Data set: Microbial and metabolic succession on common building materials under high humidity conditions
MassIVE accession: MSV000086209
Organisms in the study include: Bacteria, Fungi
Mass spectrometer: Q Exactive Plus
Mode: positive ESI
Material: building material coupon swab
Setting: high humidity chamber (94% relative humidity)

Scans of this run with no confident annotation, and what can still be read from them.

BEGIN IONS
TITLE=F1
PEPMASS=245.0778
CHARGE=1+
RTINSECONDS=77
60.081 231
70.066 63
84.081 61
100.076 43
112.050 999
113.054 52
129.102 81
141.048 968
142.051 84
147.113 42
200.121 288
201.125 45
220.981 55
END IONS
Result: Best ion formula, uncertain: C12H14NaO4+. This ion alone may not settle the call. Much of the strong signal is not assigned to this ion.

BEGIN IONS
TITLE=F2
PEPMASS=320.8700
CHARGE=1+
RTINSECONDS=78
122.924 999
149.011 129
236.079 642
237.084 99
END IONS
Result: Reads as inorganic or metal-containing ion. A better scan would help confirm this. (p = 0.71)

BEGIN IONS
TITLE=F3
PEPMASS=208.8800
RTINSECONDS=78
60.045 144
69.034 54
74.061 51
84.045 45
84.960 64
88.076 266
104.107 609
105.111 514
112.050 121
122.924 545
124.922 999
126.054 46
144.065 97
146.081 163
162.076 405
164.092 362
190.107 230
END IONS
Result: Reads as inorganic or metal-containing ion. A better scan would help confirm this. (p = 0.78)

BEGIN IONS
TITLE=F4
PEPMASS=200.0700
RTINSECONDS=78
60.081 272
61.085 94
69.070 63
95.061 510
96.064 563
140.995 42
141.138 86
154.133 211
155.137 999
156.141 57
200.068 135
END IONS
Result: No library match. No confident formula. Small ions: 95.061 C5H7N2+, 69.070 C5H9+, 60.081 C3H10N+.

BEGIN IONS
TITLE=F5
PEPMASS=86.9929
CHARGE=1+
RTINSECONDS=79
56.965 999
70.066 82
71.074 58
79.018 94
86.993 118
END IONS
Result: Reads as inorganic or metal-containing ion. (p = 0.80)

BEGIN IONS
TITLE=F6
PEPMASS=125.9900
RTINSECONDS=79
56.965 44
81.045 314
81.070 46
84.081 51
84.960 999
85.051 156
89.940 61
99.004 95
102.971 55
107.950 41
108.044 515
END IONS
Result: Reads as inorganic or metal-containing ion. (p = 0.80)

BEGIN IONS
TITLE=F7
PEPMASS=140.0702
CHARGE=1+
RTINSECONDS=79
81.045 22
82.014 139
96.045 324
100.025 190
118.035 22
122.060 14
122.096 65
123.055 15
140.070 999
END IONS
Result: The ion is C7H10NO2+.

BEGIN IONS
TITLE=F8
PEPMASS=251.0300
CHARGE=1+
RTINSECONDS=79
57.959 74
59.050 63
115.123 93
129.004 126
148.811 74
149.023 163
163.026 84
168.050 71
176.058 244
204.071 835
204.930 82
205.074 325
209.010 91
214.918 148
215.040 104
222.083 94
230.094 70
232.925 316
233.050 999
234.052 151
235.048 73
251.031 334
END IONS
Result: Reads as inorganic or metal-containing ion. A better scan would help confirm this. (p = 0.78)

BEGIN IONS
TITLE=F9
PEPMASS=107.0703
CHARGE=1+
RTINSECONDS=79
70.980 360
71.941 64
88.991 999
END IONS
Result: Best ion formula, uncertain: C4H11O3+. This ion alone may not settle the call. Much of the strong signal is not assigned to this ion.

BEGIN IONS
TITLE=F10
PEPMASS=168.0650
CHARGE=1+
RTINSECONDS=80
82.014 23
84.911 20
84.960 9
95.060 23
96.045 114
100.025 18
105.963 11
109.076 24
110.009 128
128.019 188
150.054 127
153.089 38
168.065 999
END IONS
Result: Best ion formula, uncertain: C8H10NO3+.

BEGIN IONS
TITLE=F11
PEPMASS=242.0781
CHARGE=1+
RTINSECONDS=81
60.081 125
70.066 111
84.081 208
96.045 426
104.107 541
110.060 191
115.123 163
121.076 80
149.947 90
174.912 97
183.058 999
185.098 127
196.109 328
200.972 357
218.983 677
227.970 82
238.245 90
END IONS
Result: Best ion formula, uncertain: C9H17KNO4+. This ion alone may not settle the call.

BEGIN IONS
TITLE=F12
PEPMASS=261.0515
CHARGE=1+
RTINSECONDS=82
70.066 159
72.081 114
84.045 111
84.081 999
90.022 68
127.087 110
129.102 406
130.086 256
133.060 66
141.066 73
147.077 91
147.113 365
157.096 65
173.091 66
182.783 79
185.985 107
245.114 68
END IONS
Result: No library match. No confident formula. Small ions: 173.091 C7H13N2O3+.

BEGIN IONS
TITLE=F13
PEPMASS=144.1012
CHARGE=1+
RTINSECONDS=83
58.066 299 C3H8N+ (loss of C4H6O2)
59.074 62
70.066 17 C4H8N+ (loss of C3H6O2)
84.056 26
84.081 74 C5H10N+ (loss of C2H4O2)
84.960 153
85.029 38 C4H5O2+ (loss of C3H9N)
96.045 17 C5H6NO+ (loss of C2H8O)
98.060 14 C5H8NO+ (loss of C2H6O)
144.101 999 C7H14NO2+ precursor
END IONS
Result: The ion is C7H14NO2+. A better scan would help confirm this. (p = 0.95)

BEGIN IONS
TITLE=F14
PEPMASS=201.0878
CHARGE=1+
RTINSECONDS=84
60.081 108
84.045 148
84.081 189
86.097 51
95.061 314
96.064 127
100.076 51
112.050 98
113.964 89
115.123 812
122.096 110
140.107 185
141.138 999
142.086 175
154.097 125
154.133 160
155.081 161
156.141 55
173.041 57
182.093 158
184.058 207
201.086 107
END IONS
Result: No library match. No confident formula. Small ions: 122.096 C8H12N+, 100.076 C5H10NO+, 95.061 C5H7N2+, 86.097 C5H12N+, 84.081 C5H10N+, 84.045 C4H6NO+, 60.081 C3H10N+. Often a marker: 84.081 (lysine or pipecolate immonium); isomers are possible.

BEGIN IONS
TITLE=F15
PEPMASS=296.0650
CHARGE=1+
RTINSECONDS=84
86.097 161 C5H12N+
104.107 999 C5H14NO+ choline
236.992 287 C5H11KO6P+ (piece *CCOP(=O)([O-])OCC(O)CO)
296.065 109 C8H20KNO6P+ precursor
END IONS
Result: [M+K]+ of C8H20NO6P, probably Glycero-3-phosphocholine, C[N+](C)(C)CCOP(=O)([O-])OCC(O)CO. Likely class: Glycerophospholipids. (p = 0.87).
Chance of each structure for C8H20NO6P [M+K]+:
- 87% Glycero-3-phosphocholine, C[N+](C)(C)CCOP(=O)([O-])OCC(O)CO
- 13% not listed

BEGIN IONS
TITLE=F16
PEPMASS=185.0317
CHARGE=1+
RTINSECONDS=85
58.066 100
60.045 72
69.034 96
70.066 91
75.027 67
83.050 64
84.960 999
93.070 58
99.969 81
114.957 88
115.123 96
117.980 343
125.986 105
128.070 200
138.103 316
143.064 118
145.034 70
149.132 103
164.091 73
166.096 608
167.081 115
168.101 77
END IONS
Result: The ion is C5H10KN2O3+. This ion alone may not settle the call. Much of the strong signal is not assigned to this ion.

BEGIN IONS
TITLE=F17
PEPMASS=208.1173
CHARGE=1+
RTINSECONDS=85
60.045 292 C2H6NO+ (loss of C6H12O4)
69.034 109 C4H5O+ (loss of C4H13NO4)
74.061 179 C3H8NO+ (loss of C5H10O4)
84.045 77 C4H6NO+ (loss of C4H12O4)
85.029 90 C4H5O2+ (loss of C4H13NO3)
87.044 307 C4H7O2+ (loss of C4H11NO3)
88.076 269 C4H10NO+ (loss of C4H8O4)
96.044 38 C5H6NO+ (loss of C3H12O4)
104.107 224 C5H14NO+ (loss of C3H4O4)
110.060 38 C6H8NO+ (loss of C2H10O4)
112.051 340
114.091 89 C6H12NO+ (loss of C2H6O4)
120.011 42
126.055 38 C6H8NO2+ (loss of C2H10O3)
128.070 39 C6H10NO2+ (loss of C2H8O3)
144.065 139 C6H10NO3+ (loss of C2H8O2)
146.081 244 C6H12NO3+ (loss of C2H6O2)
162.076 382 C6H12NO4+ (loss of C2H6O)
164.092 308 C6H14NO4+ (loss of C2H4O)
172.096 87 C8H14NO3+ (loss of 2 H2O)
190.107 262 C8H16NO4+ (loss of H2O)
208.117 999 C8H18NO5+ precursor
END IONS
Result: Likely formula C8H17NO5 ([M+H]+, ion C8H18NO5+). (p = 0.85).
Chance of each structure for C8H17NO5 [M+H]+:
- 17% Miglitol, OCCN1CC(O)C(O)C(O)C1CO
- 5% 2-[bis(2-hydroxyethyl)amino]-3-hydroxybutanoic acid, CC(O)C(C(=O)O)N(CCO)CCO
- 4% O=C(O)CCCNCC(O)C(O)CO
- 4% CC(C)(NCC(O)C(O)CO)C(=O)O
- 70% not listed

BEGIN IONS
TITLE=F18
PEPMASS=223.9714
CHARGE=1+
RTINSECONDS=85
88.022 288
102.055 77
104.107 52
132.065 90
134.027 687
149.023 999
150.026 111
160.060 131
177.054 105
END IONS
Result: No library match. No confident formula.

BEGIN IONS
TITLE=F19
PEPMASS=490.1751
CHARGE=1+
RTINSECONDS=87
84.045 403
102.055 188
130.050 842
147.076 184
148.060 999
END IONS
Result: Likely magnesium adduct ion: MgC17H30N4O11+. (p = 0.56)

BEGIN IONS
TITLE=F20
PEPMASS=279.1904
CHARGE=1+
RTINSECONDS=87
104.107 98 C5H14NO+ (loss of C7H13NO4)
118.086 109 C5H12NO2+ (loss of C7H15NO3)
149.023 362
162.112 999 C7H16NO3+ (loss of C5H11NO2)
163.115 52
221.018 219
END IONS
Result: Best ion formula, uncertain: C12H27N2O5+. (p = 0.78)

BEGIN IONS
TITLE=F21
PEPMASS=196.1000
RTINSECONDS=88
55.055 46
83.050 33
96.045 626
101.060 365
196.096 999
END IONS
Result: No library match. Formula candidates: C7H18NO3S+, score 0.47.

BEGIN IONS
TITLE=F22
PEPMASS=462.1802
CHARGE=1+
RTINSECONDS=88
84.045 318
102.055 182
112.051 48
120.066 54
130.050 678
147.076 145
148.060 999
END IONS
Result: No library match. No confident formula. Small ions: 147.076 C5H11N2O3+, 130.050 C5H8NO3+, 120.066 C4H10NO3+, 102.055 C4H8NO2+, 84.045 C4H6NO+. Often a marker: 84.045 (glutamate or glutamine fragment); isomers are possible.
